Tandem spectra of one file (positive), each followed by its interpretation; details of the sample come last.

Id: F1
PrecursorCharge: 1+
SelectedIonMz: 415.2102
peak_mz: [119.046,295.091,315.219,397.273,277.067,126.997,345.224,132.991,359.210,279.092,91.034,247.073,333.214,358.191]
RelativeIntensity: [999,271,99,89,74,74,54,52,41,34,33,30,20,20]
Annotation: Best ion formula, uncertain: C24H31O6+. A better scan would help confirm this. Much of the strong signal is not assigned to this ion. RT = 23.8 min

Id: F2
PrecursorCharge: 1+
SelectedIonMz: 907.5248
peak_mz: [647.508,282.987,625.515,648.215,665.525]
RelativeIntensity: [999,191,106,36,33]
ion: ["C36H71O9+",null,null,null,null]
Annotation: Best ion formula, uncertain: C47H81NaO13P+. A better scan would help confirm this. Estimated probability 0.72. RT = 24.5 min

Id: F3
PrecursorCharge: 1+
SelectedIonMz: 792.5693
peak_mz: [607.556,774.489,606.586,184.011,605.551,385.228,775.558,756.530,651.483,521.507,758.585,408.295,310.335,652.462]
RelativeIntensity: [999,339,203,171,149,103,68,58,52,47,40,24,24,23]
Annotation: Best ion formula, uncertain: C42H83NO10P+. Class: Glycerophospholipids. Estimated probability 0.74. RT = 25.3 min

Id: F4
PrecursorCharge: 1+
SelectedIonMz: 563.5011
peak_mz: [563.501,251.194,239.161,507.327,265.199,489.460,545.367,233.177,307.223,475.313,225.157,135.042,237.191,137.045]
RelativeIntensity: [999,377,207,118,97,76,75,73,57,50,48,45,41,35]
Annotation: Best ion formula, uncertain: C36H67O4+. A better scan would help confirm this. RT = 25.0 min

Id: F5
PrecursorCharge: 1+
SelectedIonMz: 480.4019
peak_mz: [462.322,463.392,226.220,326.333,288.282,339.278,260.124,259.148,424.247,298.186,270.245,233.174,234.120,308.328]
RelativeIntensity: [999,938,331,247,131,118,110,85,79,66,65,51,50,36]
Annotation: Best ion formula, uncertain: C29H54NO4+. A better scan would help confirm this. RT = 24.8 min

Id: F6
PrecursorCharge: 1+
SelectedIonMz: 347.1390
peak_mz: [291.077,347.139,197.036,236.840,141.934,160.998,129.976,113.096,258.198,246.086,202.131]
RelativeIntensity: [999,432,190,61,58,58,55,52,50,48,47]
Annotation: Precursor loses C4H8 to 291.077. Formula candidates: C19H24O4P+ (51% of fragment height). The first would be C19H23O4P as [M+H]+. If C19H24O4P+: peaks explained: 291.077 C15H16O4P+, 197.036 C9H10O3P+, 113.096 C7H13O+. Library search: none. RT = 25.2 min

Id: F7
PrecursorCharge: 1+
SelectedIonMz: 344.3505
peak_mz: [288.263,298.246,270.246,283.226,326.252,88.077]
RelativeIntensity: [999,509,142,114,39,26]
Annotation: Best ion formula, uncertain: C21H46NO2+. Much of the strong signal is not assigned to this ion. RT = 24.1 min

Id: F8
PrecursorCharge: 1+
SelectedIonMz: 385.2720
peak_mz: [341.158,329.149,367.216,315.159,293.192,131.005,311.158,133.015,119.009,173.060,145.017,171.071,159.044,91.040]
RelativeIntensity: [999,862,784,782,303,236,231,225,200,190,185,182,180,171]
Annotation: Best ion formula, uncertain: C25H37O3+. A better scan would help confirm this. Much of the strong signal is not assigned to this ion. RT = 23.7 min

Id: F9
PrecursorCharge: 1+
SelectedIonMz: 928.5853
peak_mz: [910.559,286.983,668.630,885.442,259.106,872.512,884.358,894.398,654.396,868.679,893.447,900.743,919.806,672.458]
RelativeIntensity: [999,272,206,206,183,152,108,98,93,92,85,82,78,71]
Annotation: Best ion formula, uncertain: C49H87NO13P+. A better scan would help confirm this. RT = 24.7 min

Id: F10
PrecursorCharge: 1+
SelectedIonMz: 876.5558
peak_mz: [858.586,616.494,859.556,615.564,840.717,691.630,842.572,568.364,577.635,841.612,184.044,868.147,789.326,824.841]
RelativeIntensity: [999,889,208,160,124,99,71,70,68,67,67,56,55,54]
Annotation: Best ion formula, uncertain: C45H83NO13P+. RT = 24.2 min

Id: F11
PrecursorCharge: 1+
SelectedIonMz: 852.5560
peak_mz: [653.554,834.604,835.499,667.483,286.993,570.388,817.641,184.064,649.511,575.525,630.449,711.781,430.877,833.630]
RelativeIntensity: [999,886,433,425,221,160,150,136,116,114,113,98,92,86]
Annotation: Best ion formula, uncertain: C43H83NO13P+. A better scan would help confirm this. RT = 24.2 min

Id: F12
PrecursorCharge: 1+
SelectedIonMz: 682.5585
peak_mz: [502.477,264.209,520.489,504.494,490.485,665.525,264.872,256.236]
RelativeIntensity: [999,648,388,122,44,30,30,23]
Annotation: Best ion formula, uncertain: C40H76NO7+. A better scan would help confirm this. RT = 23.8 min

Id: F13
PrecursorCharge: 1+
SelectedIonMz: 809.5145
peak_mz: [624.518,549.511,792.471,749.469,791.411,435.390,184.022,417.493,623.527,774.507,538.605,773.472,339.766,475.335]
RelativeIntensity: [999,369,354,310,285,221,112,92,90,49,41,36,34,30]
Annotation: Best ion formula, uncertain: C41H78O13P+. A better scan would help confirm this. RT = 24.0 min

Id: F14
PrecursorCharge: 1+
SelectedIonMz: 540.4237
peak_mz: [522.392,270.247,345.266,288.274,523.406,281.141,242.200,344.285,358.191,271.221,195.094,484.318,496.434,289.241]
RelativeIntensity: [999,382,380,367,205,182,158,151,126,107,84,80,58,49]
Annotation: Best ion formula, uncertain: C31H58NO6+. A better scan would help confirm this. RT = 25.0 min

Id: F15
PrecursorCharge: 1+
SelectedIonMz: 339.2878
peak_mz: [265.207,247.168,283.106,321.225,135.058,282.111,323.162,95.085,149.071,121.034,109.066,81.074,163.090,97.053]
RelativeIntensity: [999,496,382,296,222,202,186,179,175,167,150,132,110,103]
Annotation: The ion is C21H39O3+. A better scan would help confirm this. Much of the strong signal is not assigned to this ion. RT = 23.6 min

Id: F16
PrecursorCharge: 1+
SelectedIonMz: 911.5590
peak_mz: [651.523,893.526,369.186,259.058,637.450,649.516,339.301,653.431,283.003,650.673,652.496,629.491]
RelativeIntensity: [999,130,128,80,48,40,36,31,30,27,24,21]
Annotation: Probably PI 40:6, C49H83O13P, as [M+H]+. Estimated probability 0.76. RT = 24.8 min

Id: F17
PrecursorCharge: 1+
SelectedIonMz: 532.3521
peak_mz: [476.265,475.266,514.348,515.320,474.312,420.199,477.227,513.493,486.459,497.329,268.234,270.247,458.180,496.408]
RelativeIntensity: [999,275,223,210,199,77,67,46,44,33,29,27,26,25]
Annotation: Best ion formula, uncertain: C31H51NO4P+. This ion alone may not settle the call. Much of the strong signal is not assigned to this ion. RT = 25.3 min

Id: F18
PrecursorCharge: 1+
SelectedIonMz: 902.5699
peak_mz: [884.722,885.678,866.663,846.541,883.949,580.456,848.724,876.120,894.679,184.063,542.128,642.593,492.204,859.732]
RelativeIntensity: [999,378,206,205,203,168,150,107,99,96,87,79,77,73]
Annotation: Best ion formula, uncertain: C47H85NO13P+. This ion alone may not settle the call. Much of the strong signal is not assigned to this ion. RT = 25.1 min

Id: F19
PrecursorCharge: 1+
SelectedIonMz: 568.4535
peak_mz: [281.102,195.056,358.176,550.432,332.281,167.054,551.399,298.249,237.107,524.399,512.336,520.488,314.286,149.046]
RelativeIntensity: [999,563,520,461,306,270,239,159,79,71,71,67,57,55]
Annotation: Best ion formula, uncertain: C33H62NO6+. A better scan would help confirm this. RT = 24.3 min

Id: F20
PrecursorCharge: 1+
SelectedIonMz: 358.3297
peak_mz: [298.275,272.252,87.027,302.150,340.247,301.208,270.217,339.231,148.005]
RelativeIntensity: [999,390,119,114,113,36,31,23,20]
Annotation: Best ion formula, uncertain: C21H44NO3+. A better scan would help confirm this. RT = 24.6 min

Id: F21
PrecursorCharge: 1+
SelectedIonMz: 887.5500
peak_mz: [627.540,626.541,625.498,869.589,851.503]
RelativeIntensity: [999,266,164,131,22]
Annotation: Best ion formula, uncertain: C47H82O13P+. The selected precursor is its M+2 isotope peak. RT = 24.5 min

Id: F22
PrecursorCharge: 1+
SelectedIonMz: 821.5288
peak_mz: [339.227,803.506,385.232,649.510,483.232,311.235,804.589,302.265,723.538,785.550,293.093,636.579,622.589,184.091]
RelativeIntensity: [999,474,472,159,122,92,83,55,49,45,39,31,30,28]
ion: ["C16H36O5P+",null,"C17H38O7P+",null,"C21H40O10P+","C22H31O+",null,null,null,null,null,null,null,null]
Annotation: Best ion formula, uncertain: C46H78O10P+. A better scan would help confirm this. Estimated probability 0.72. RT = 23.7 min

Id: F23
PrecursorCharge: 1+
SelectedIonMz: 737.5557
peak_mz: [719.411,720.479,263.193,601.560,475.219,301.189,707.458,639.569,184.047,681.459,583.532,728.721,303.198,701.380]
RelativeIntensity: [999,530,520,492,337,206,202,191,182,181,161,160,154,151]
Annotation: Best ion formula, uncertain: C42H78N2O6P+. A better scan would help confirm this. RT = 24.2 min

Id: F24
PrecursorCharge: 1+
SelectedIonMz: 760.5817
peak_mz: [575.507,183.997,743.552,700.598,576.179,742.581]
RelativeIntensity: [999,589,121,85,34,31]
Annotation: Best ion formula, uncertain: C42H83NO8P+. A better scan would help confirm this. RT = 25.0 min

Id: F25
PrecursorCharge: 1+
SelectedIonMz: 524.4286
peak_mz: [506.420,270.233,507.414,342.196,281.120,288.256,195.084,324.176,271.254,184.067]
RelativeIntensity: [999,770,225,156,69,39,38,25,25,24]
ion: ["C31H56NO4+ (loss of H2O)","C20H30+•",null,null,null,null,null,null,null,null]
Annotation: Best ion formula, uncertain: C31H58NO5+. A better scan would help confirm this. Estimated probability 0.76. RT = 24.9 min

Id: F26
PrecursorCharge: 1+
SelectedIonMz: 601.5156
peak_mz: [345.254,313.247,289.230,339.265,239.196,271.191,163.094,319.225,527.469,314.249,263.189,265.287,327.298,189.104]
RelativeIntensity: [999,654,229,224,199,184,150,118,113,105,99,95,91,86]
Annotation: Best ion formula, uncertain: C39H69O4+. Much of the strong signal is not assigned to this ion. RT = 25.3 min

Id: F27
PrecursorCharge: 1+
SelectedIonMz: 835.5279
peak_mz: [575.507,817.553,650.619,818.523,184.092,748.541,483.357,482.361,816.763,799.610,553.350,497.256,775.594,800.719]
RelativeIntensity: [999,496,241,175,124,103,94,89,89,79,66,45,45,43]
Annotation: Best ion formula, uncertain: C43H80O13P+. RT = 24.2 min

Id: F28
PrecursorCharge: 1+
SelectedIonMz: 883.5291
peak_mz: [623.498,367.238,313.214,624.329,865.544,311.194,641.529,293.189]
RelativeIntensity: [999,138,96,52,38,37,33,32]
ion: ["C34H72O7P+","C21H36O3P+","C21H29O2+",null,null,null,null,null]
Annotation: Tentatively the lipid PI 38:6 (C47H79O13P, [M+H]+). A better scan would help confirm this. Estimated probability 0.67. RT = 24.0 min

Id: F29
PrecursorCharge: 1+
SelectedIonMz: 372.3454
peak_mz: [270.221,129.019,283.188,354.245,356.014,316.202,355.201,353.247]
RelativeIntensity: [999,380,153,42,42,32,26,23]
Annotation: Best ion formula, uncertain: C22H46NO3+. RT = 24.6 min

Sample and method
Organism: Homo sapiens
Instrument: LTQ Orbitrap Velos
Preparation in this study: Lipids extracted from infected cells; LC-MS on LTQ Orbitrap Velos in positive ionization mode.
Material: cells
Treatment: icSARS-CoV delta ORF6 mutant infection
Method: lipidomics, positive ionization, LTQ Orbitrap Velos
Time: 72 h post-infection
Strain: 2B4
Dose: MOI 5
Title: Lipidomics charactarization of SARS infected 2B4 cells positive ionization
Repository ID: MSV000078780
